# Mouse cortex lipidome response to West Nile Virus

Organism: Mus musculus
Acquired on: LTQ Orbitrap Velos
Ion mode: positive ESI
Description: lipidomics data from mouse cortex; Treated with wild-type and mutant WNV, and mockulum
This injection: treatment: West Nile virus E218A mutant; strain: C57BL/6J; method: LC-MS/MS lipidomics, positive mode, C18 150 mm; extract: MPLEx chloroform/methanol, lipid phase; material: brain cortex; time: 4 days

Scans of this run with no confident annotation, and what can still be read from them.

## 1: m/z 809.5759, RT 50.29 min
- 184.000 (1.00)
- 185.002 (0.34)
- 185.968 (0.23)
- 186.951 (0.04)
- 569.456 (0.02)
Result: Likely the lipid PE 40:6 (C45H78NO8P, [M+NH4]+). This scan alone may not settle the call. Confidence 0.70.
Peak assignments: 184.000: C3H7NO6P+

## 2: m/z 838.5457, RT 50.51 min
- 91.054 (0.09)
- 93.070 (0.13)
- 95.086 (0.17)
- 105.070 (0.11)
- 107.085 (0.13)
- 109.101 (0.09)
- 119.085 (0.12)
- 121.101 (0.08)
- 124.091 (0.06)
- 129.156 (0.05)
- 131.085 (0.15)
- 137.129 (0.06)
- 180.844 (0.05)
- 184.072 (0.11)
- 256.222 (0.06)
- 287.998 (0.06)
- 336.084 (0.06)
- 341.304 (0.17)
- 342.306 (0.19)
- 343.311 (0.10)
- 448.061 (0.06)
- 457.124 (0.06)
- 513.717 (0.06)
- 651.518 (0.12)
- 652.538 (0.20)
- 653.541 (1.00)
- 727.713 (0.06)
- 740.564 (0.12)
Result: Tentatively the lipid PS 40:6 (C46H78NO10P, [M+H]+). The selected precursor is its M+2 isotope peak. Confidence 0.54.

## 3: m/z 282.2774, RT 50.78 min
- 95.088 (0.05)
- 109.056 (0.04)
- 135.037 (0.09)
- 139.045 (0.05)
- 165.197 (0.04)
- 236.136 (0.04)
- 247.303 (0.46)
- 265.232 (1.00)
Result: Composition C18H36NO+; not identified further. This scan alone may not settle the call. Much of the strong signal is not assigned to this ion.

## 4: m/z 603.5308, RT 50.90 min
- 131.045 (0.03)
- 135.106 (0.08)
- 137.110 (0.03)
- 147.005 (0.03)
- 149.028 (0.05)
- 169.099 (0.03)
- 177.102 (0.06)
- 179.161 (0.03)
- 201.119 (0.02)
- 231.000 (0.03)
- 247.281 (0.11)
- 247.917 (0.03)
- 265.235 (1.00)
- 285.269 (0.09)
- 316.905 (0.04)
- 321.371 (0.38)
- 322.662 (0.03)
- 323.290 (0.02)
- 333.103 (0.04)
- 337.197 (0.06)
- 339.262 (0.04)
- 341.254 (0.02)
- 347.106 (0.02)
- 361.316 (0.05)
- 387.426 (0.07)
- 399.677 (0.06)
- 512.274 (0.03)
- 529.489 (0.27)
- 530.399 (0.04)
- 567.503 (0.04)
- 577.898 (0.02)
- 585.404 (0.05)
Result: Composition C39H71O4+; not identified further. This scan alone may not settle the call.

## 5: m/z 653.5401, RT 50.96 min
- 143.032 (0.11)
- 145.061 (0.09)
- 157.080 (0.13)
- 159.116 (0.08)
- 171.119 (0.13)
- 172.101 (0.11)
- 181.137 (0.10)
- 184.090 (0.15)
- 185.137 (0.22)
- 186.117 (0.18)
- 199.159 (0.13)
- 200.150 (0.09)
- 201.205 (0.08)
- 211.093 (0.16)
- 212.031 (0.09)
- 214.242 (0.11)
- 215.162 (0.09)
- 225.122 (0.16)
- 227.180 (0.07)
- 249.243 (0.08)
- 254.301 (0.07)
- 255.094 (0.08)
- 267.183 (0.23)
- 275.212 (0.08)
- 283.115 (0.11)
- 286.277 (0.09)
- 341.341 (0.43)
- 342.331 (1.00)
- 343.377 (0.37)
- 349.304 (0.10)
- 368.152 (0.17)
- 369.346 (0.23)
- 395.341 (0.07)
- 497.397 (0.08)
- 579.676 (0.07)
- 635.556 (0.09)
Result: Best ion formula, uncertain: C43H71O4+. The selected precursor is its M+2 isotope peak.

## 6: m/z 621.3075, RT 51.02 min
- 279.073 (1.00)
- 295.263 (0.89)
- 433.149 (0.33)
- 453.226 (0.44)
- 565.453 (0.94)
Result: Composition C33H51O7P2+; not identified further. This scan alone may not settle the call.

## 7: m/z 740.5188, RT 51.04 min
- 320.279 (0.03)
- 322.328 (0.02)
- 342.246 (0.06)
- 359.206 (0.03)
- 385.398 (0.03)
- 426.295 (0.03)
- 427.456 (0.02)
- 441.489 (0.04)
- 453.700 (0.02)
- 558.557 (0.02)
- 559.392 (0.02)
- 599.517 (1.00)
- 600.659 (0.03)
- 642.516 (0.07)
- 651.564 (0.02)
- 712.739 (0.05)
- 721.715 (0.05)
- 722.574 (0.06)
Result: Composition C41H75NO8P+; not identified further. This scan alone may not settle the call. Confidence 0.98.
Peak assignments: 599.517: C36H72O4P+

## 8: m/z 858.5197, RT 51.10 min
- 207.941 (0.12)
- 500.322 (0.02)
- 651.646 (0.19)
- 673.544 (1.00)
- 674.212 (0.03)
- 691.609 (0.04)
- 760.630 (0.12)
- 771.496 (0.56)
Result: Ion C46H78NNaO10P+, likely [M+Na]+ of C46H78NO10P; structure open. Class: Glycerophospholipids. This scan alone may not settle the call. Confidence 0.91.
Peak assignments: 771.496: C45H72O8P+ (loss of CH6NNaO2)
